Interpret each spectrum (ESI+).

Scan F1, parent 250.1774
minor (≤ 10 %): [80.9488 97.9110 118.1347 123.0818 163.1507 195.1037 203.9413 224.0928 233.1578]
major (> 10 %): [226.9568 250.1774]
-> Likely inorganic or metal-containing ion. This scan alone may not settle the call. Elutes at 4.3 min.

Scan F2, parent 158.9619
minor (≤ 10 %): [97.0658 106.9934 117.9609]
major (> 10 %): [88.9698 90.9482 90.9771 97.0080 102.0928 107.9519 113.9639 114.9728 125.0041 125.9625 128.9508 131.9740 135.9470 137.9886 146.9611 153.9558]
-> Likely inorganic or metal-containing ion. Elutes at 4.4 min.

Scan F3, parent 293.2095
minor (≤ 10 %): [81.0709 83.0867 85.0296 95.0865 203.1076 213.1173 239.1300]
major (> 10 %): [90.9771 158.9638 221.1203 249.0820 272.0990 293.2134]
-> Best ion formula, uncertain: C18H29O3+. This scan alone may not settle the call. Much of the strong signal is not assigned to this ion. Elutes at 4.8 min.

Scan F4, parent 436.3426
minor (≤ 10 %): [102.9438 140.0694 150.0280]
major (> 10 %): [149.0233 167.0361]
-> Best ion formula, uncertain: C26H46NO4+. This scan alone may not settle the call. Elutes at 4.9 min.
Peaks: 149.0233: C8H5O3+
Candidates for C26H42O4 [M+NH4]+, with the chance of each: 0.14 Dinonyl phthalate, CCCCCCCCCOC(=O)c1ccccc1C(=O)OCCCCCCCCC; 0.08 2-octadecoxycarbonylbenzoic acid, CCCCCCCCCCCCCCCCCCOC(=O)c1ccccc1C(=O)O; 0.06 Octyl decyl phthalate, CCCCCCCCCCOC(=O)c1ccccc1C(=O)OCCCCCCCC; 0.04 bis(2-ethylheptyl) benzene-1,2-dicarboxylate, CCCCCC(CC)COC(=O)c1ccccc1C(=O)OCC(CC)CCCCC; 0.03 2-(11-methylheptadecoxycarbonyl)benzoic acid, CCCCCCC(C)CCCCCCCCCCOC(=O)c1ccccc1C(=O)O; 0.65 other

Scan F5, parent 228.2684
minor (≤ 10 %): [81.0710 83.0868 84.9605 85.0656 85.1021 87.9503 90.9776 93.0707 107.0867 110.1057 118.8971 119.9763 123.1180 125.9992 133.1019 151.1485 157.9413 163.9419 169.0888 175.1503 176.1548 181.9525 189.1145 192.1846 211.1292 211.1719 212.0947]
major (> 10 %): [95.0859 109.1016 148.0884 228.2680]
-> Best ion formula, uncertain: C15H34N+. This scan alone may not settle the call. Elutes at 4.9 min.

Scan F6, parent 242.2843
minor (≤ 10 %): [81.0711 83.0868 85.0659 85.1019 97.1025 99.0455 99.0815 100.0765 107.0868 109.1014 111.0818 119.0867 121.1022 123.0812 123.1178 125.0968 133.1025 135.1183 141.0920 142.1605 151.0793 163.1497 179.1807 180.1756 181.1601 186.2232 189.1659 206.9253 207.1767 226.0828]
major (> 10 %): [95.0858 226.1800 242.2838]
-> Best ion formula, uncertain: C16H36N+. Elutes at 4.9 min.

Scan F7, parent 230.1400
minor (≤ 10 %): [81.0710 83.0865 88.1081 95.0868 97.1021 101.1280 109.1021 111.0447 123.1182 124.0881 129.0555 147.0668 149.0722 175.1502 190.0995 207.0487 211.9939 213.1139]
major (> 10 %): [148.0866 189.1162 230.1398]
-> Best ion formula, uncertain: C12H16N5+. Elutes at 5.0 min.
Peaks: 230.1398: C12H16N5+ precursor; 213.1139: C12H13N4+ (NH3 lost); 148.0866: C8H10N3+ (C4H6N2 lost); 147.0668: C7H7N4+ (C5H9N lost); 124.0881: C6H10N3+; 109.1021: C8H13+; 97.1021: C7H13+; 95.0868: C7H11+; 83.0865: C6H11+; 81.0710: C6H9+

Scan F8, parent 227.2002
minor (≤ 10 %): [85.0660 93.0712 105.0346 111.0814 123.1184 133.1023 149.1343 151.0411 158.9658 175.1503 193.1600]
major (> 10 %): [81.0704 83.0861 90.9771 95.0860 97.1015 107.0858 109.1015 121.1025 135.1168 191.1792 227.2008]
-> Likely formula C14H26O2 ([M+H]+, ion C14H27O2+). Elutes at 5.0 min.
Peaks: 227.2008: C14H27O2+ precursor; 193.1600: C13H21O+ (CH6O lost); 191.1792: C14H23+ (2 H2O lost); 121.1025: C9H13+; 111.0814: C7H11O+; 109.1015: C8H13+; 107.0858: C8H11+; 97.1015: C7H13+; 95.0860: C7H11+; 85.0660: C5H9O+; 83.0861: C6H11+; 81.0704: C6H9+

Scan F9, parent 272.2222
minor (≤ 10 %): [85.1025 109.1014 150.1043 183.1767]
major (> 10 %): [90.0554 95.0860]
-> Likely 2-(dodecanoylamino)propanoic acid, CCCCCCCCCCCC(=O)NC(C)C(=O)O or a close isomer (C15H29NO3, [M+H]+). Likely class: Carboxylic acids and derivatives. Elutes at 5.1 min.
Peaks: 109.1014: C8H13+; 95.0860: C7H11+; 90.0554: C3H8NO2+
Candidates for C15H29NO3 [M+H]+, with the chance of each: 0.40 2-(dodecanoylamino)propanoic acid, CCCCCCCCCCCC(=O)NC(C)C(=O)O; 0.17 N-Dodecanoyl-N-methylglycine, CCCCCCCCCCCC(=O)N(C)CC(=O)O; 0.43 other

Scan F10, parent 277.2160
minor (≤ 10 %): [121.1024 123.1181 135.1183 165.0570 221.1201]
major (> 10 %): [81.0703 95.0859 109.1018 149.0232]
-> The ion is C18H29O2+. This scan alone may not settle the call. Much of the strong signal is not assigned to this ion. Elutes at 5.2 min.

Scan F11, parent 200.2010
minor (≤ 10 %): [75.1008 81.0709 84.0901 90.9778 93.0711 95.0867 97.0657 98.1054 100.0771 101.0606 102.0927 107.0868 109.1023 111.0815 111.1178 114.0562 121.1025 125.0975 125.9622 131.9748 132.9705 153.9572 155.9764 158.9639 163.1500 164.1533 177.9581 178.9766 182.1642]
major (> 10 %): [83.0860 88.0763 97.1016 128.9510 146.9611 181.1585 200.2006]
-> Likely formula C12H25NO ([M+H]+, ion C12H26NO+). Elutes at 5.2 min.

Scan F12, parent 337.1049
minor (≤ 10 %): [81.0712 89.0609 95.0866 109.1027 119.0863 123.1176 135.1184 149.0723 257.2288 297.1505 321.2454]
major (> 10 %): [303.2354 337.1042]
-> Best ion formula, uncertain: C18H18NaO5+. This scan alone may not settle the call. Elutes at 5.2 min.

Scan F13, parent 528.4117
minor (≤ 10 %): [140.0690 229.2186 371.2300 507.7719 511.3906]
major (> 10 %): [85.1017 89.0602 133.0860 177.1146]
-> Tentatively CCCCCCCCCCOCCOCCOCCOCCOCCOCCOCCOCCO or a related isomer (C26H54O9, [M+NH4]+). Likely class: Organooxygen compounds. Elutes at 5.2 min.
Peaks: 371.2300: C16H35O9+; 177.1146: C11H15NO+•; 133.0860: C6H13O3+; 89.0602: C4H9O2+; 85.1017: C6H13+
Candidates for C26H54O9 [M+NH4]+, with the chance of each: 0.68 CCCCCCCCCCOCCOCCOCCOCCOCCOCCOCCOCCO; 0.32 other

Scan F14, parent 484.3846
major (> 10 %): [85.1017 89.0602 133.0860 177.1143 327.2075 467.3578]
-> Likely formula C24H50O8 ([M+NH4]+, ion C24H54NO8+). Likely class: Organooxygen compounds. This scan alone may not settle the call. Elutes at 5.2 min.
Peaks: 467.3578: C24H51O8+ (NH3 lost); 133.0860: C6H13O3+; 89.0602: C4H9O2+; 85.1017: C6H13+
Candidates for C24H50O8 [M+NH4]+, with the chance of each: 0.45 CCCCCCCCCCOCCOCCOCCOCCOCCOCCOCCO; 0.03 CC(C)CCCCCCCOCCOCCOCCOCCOCCOCCOCCO; 0.52 other

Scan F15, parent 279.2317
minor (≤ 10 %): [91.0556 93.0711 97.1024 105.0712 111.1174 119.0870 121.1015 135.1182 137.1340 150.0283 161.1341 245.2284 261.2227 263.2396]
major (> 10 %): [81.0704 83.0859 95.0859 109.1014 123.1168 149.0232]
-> The ion is C18H31O2+. Likely class: Fatty Acyls. Elutes at 5.3 min.
Peaks: 261.2227: C18H29O+ (H2O lost); 135.1182: C10H15+; 123.1168: C9H15+; 121.1015: C9H13+; 111.1174: C8H15+; 109.1014: C8H13+; 105.0712: C8H9+; 97.1024: C7H13+; 95.0859: C7H11+; 93.0711: C7H9+; 83.0859: C6H11+; 81.0704: C6H9+

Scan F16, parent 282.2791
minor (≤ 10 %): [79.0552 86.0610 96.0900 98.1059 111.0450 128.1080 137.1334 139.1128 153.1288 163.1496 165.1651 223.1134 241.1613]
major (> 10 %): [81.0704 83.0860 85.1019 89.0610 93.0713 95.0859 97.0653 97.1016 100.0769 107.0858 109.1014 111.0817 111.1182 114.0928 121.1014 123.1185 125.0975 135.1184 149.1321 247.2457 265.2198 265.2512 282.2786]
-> A weak lead: FA 18:1 amide, C18H35NO, [M+H]+. Elutes at 5.3 min.
Peaks: 282.2786: C18H36NO+ precursor; 165.1651: C12H21+; 153.1288: C10H17O+; 149.1321: C11H17+; 139.1128: C9H15O+; 137.1334: C10H17+; 128.1080: C7H14NO+; 121.1014: C9H13+; 111.0817: C7H11O+; 109.1014: C8H13+; 107.0858: C8H11+; 100.0769: C5H10NO+; 97.1016: C7H13+; 97.0653: C6H9O+; 95.0859: C7H11+; 86.0610: C4H8NO+; 85.1019: C6H13+; 83.0860: C6H11+; 81.0704: C6H9+; 79.0552: C6H7+

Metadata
Instrument: Q Exactive
This injection: run type: blank
Study: MS Human Habitat Group 4
